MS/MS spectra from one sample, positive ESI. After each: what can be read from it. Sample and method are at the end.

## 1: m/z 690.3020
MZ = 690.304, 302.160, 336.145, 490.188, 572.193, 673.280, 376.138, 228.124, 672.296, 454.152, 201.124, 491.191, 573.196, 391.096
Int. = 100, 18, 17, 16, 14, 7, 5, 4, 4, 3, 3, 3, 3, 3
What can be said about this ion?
No annotation. Elutes at 2.9 min.

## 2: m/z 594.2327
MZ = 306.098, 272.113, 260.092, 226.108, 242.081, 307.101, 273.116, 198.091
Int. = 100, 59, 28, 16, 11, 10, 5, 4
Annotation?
Unknown. Elutes at 4.3 min.

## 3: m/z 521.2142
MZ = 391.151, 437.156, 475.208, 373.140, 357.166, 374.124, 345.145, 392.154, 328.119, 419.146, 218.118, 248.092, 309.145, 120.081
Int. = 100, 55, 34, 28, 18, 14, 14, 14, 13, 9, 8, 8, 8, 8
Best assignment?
Neutral losses: CH2O2 to 475.208. Tentative formulas, best first: C25H33N2O10+ 0.63; C26H37N2O5S2+ 0.31. If C25H33N2O10+: assigned ions: 475.208 C24H31N2O8+, 437.156 C20H25N2O9+, 419.146 C20H23N2O8+, 391.151 C19H23N2O7+, 374.124 C19H20NO7+, 373.140 C19H21N2O6+, 357.166 C16H25N2O7+, 345.145 C18H21N2O5+, 328.119 C18H18NO5+, 309.145 C15H21N2O5+, 248.092 C13H14NO4+, 218.118 C13H16NO2+, 120.081 C8H10N+. Elutes at 3.6 min.

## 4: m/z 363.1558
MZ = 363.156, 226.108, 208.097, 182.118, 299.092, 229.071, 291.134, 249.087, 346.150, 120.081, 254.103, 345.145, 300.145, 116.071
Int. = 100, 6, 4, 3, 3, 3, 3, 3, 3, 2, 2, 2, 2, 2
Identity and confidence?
Best ion formula, uncertain: C18H23N2O6+. This scan alone may not settle the call. Elutes at 2.1 min.
Fragment ions: 116.071 C5H10NO2+; 120.081 C8H10N+; 182.118 C10H16NO2+; 208.097 C11H14NO3+; 226.108 C11H16NO4+; 229.071 C10H13O6+; 249.087 C12H13N2O4+; 254.103 C12H16NO5+; 291.134 C15H19N2O4+ (C3H4O2 lost); 299.092 C17H15O5+ (CH8N2O lost); 345.145 C18H21N2O5+ (H2O lost); 363.156 precursor

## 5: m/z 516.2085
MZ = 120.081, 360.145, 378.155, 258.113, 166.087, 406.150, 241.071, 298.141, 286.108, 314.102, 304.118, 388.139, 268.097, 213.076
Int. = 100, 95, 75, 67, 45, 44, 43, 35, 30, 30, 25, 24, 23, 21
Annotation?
Ion C23H34NO12+, likely [M+H]+ of C23H33NO12; structure open. Elutes at 2.8 min.
Fragment ions: 120.081 C8H10N+; 166.087 C9H12NO2+; 213.076 C10H13O5+; 241.071 C11H13O6+; 258.113 C15H16NO3+; 268.097 C16H14NO3+; 298.141 C15H22O6+•; 304.118 C16H18NO5+; 378.155 C19H24NO7+; 388.139 C20H22NO7+; 406.150 C20H24NO8+

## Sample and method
Species: Streptomyces sp. OK228
Acquired on: Q Exactive
Preparation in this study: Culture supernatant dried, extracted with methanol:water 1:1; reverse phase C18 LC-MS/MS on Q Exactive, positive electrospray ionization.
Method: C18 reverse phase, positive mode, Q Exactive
Strain: Streptomyces sp. OK228
Extract: methanol-water (1:1)
Medium: R2A
Material: culture supernatant
Title: Populus trees 153 microbial isolates
